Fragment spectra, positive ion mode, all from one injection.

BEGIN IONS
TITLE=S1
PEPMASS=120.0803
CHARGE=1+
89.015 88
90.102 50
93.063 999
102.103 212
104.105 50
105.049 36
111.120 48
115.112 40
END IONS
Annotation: Best ion formula, uncertain: C8H10N+. This scan alone may not settle the call. Some main peaks are unassigned, so the spectrum may be mixed. It comes off at 8.3 min.

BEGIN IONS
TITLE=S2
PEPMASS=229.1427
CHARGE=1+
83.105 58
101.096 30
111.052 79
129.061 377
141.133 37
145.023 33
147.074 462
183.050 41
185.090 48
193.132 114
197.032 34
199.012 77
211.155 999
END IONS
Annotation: Best ion formula, uncertain: C12H21O4+. This scan alone may not settle the call. Some main peaks are unassigned, so the spectrum may be mixed. It comes off at 8.3 min.

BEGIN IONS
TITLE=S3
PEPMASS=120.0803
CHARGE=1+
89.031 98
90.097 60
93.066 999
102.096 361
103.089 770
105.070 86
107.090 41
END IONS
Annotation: Best ion formula, uncertain: C8H10N+. This scan alone may not settle the call. Some main peaks are unassigned, so the spectrum may be mixed. It comes off at 8.4 min.

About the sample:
Organism: Homo sapiens
Acquired on: LTQ Orbitrap Velos (Thermo Scientific)
Sample: material: maternal plasma
Data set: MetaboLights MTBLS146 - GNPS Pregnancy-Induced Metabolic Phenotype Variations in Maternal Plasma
Tags: Homo sapiens
